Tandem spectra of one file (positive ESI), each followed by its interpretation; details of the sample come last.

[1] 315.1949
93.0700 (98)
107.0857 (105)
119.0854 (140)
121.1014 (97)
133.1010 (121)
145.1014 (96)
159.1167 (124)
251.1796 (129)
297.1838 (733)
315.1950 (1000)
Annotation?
Small ions: 159.1167 C12H15+, 119.0854 C9H11+, 107.0857 C8H11+, 93.0700 C7H9+. Eluted at 9.1 min.

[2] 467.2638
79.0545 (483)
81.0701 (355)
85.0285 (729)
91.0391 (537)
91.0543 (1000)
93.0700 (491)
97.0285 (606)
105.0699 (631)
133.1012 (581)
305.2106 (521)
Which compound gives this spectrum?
Small ions: 105.0699 C8H9+, 97.0285 C5H5O2+, 93.0700 C7H9+, 91.0543 C7H7+, 91.0391 C3H7O3+, 85.0285 C4H5O2+, 81.0701 C6H9+, 79.0545 C6H7+. Commonly read as 91.0543 (benzyl or tropylium), though other structures fit. Eluted at 9.1 min.

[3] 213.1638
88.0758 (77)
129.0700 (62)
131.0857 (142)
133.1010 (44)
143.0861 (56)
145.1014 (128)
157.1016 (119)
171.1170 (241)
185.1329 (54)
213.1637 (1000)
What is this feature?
Small ions: 171.1170 C13H15+, 143.0861 C11H11+, 131.0857 C10H11+, 129.0700 C10H9+. Eluted at 9.2 min.

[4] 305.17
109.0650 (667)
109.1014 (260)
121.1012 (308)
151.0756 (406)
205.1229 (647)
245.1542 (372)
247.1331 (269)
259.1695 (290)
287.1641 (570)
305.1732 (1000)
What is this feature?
Small ions: 109.1014 C8H13+, 109.0650 C7H9O+. Eluted at 9.2 min.

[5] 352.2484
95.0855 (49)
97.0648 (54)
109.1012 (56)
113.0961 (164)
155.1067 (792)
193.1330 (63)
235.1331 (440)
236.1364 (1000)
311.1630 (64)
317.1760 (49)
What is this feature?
Small ions: 155.1067 C9H15O2+, 113.0961 C7H13O+, 109.1012 C8H13+, 97.0648 C6H9O+. Eluted at 9.2 min.

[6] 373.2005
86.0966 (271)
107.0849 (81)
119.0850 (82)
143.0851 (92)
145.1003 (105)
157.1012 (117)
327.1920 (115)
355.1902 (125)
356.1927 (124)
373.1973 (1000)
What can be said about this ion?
Small ions: 143.0851 C11H11+, 119.0850 C9H11+, 86.0966 C5H12N+. Commonly read as 86.0966 (leucine or isoleucine immonium), though other structures fit. Eluted at 9.2 min.

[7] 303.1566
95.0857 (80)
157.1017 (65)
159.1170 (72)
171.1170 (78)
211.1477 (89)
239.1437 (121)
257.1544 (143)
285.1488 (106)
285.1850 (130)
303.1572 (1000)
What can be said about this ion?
Small ions: 159.1170 C12H15+, 95.0857 C7H11+. Eluted at 9.3 min.

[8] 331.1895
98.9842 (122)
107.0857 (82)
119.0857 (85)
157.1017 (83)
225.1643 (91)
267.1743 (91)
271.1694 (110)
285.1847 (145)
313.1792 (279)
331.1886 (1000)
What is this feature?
Small ions: 119.0857 C9H11+, 107.0857 C8H11+. Eluted at 9.3 min.

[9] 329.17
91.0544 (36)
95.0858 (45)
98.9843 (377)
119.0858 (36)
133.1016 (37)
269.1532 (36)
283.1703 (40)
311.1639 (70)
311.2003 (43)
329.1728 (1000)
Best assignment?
Small ions: 119.0858 C9H11+, 95.0858 C7H11+, 91.0544 C7H7+. Eluted at 9.3 min.

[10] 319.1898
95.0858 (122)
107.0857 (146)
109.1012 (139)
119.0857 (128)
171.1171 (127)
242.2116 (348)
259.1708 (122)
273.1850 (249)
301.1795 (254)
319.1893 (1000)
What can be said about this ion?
Small ions: 171.1171 C13H15+, 119.0857 C9H11+, 109.1012 C8H13+, 107.0857 C8H11+, 95.0858 C7H11+. Eluted at 9.3 min.

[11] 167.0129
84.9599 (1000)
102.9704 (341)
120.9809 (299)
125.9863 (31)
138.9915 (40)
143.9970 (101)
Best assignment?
Likely inorganic or metal-containing ion. Confidence 0.80. Eluted at 9.3 min.

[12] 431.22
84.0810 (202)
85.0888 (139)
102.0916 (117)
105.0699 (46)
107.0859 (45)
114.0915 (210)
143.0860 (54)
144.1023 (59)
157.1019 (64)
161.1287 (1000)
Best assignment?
Small ions: 161.1287 C7H17N2O2+, 144.1023 C7H14NO2+, 143.0860 C11H11+, 114.0915 C6H12NO+, 102.0916 C5H12NO+, 84.0810 C5H10N+. Commonly read as 84.0810 (lysine or pipecolate immonium), though other structures fit. Eluted at 9.3 min.

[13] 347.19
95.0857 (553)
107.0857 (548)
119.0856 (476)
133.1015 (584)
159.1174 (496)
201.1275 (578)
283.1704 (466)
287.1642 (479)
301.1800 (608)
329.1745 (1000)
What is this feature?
Small ions: 159.1174 C12H15+, 119.0856 C9H11+, 107.0857 C8H11+, 95.0857 C7H11+. Eluted at 9.3 min.

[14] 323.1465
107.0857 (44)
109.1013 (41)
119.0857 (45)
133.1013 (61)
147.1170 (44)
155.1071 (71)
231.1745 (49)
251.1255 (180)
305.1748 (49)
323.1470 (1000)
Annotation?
Small ions: 155.1071 C9H15O2+, 147.1170 C11H15+, 119.0857 C9H11+, 109.1013 C8H13+, 107.0857 C8H11+. Eluted at 9.4 min.

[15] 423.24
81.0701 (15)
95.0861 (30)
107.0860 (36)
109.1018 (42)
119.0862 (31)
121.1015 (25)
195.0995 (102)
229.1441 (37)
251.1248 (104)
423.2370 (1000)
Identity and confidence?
Small ions: 119.0862 C9H11+, 109.1018 C8H13+, 107.0860 C8H11+, 95.0861 C7H11+, 81.0701 C6H9+. Eluted at 9.4 min.

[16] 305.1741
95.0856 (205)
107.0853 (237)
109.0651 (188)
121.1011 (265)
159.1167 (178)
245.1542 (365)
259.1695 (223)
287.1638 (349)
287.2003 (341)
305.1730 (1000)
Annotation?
Small ions: 159.1167 C12H15+, 109.0651 C7H9O+, 107.0853 C8H11+, 95.0856 C7H11+. Eluted at 9.4 min.

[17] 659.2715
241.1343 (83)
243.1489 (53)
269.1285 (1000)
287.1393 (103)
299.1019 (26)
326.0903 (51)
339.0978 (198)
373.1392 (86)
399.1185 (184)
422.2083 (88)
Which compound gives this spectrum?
Unassigned. Eluted at 9.5 min.

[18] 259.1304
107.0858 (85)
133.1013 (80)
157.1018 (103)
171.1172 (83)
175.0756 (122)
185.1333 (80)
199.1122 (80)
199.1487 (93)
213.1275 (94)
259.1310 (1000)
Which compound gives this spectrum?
Small ions: 107.0858 C8H11+. Eluted at 9.5 min.

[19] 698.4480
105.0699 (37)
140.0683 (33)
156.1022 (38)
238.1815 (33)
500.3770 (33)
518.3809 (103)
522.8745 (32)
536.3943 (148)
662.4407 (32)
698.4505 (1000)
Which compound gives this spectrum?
Small ions: 156.1022 C8H14NO2+, 105.0699 C8H9+. Eluted at 9.5 min.

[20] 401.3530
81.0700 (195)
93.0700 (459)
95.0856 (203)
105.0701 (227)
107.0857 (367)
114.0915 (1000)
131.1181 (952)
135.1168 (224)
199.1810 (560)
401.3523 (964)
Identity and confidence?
Small ions: 135.1168 C10H15+, 131.1181 C6H15N2O+, 114.0915 C6H12NO+, 107.0857 C8H11+, 105.0701 C8H9+, 95.0856 C7H11+, 93.0700 C7H9+, 81.0700 C6H9+. Eluted at 9.5 min.

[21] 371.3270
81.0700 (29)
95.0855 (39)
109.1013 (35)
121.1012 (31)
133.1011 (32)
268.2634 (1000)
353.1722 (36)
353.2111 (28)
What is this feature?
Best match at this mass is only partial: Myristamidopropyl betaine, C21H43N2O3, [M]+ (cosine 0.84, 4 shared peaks). Eluted at 9.6 min.

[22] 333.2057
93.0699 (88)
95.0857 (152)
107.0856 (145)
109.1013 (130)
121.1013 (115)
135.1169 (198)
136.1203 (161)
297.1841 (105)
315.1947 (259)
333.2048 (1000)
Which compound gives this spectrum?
Small ions: 135.1169 C10H15+, 109.1013 C8H13+, 107.0856 C8H11+, 95.0857 C7H11+, 93.0699 C7H9+. Eluted at 9.6 min.

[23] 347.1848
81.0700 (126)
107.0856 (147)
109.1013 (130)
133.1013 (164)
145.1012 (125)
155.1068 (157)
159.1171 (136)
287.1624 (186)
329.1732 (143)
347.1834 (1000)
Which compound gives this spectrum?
Small ions: 159.1171 C12H15+, 155.1068 C9H15O2+, 109.1013 C8H13+, 107.0856 C8H11+, 81.0700 C6H9+. Eluted at 9.6 min.

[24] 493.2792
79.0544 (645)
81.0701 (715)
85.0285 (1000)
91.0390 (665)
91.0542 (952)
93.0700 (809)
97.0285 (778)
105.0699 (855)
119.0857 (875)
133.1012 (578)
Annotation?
Small ions: 119.0857 C9H11+, 105.0699 C8H9+, 97.0285 C5H5O2+, 93.0700 C7H9+, 91.0542 C7H7+, 91.0390 C3H7O3+, 85.0285 C4H5O2+, 81.0701 C6H9+, 79.0544 C6H7+. Commonly read as 91.0542 (benzyl or tropylium), though other structures fit. Eluted at 9.7 min.

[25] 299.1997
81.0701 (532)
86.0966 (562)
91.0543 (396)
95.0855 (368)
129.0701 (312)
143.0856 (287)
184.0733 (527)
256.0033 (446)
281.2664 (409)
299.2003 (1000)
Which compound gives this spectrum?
Small ions: 143.0856 C11H11+, 129.0701 C10H9+, 95.0855 C7H11+, 91.0543 C7H7+, 86.0966 C5H12N+, 81.0701 C6H9+. Commonly read as 91.0543 (benzyl or tropylium), though other structures fit. Eluted at 9.7 min.

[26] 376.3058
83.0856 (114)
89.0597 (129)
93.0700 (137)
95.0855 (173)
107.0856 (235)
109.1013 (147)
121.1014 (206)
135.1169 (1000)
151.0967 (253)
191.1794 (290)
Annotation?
Small ions: 151.0967 C6H15O4+, 135.1169 C10H15+, 109.1013 C8H13+, 107.0856 C8H11+, 95.0855 C7H11+, 93.0700 C7H9+, 89.0597 C4H9O2+, 83.0856 C6H11+. Eluted at 9.7 min.

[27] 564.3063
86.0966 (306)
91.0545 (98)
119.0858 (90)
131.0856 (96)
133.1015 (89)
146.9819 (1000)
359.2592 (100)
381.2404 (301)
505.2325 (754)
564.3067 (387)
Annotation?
Small ions: 131.0856 C10H11+, 119.0858 C9H11+, 91.0545 C7H7+, 86.0966 C5H12N+. Commonly read as 86.0966 (leucine or isoleucine immonium), though other structures fit. Eluted at 9.7 min.

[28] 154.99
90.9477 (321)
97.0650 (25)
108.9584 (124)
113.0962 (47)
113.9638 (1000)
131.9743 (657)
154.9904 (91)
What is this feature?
Reads as iron adduct ion (FeC4H7N2O+). Confidence 0.92. Eluted at 9.7 min.

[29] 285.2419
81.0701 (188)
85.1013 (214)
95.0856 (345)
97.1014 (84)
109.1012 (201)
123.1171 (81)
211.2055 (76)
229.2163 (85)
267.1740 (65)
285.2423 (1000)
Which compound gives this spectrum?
Small ions: 123.1171 C9H15+, 109.1012 C8H13+, 97.1014 C7H13+, 95.0856 C7H11+, 85.1013 C6H13+, 81.0701 C6H9+. Eluted at 9.7 min.

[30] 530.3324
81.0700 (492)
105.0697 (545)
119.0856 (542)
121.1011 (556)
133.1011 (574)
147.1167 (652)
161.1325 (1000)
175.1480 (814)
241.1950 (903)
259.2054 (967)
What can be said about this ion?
Small ions: 161.1325 C12H17+, 147.1167 C11H15+, 119.0856 C9H11+, 105.0697 C8H9+, 81.0700 C6H9+. Eluted at 9.8 min.

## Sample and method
Source given for the study: environmental samples
Acquired on: Q Exactive
Method: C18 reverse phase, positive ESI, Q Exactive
Latitude and longitude as deposited: 34.85 N, 121.52 W
Extract: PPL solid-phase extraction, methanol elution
Material: seawater dissolved organic matter
Study: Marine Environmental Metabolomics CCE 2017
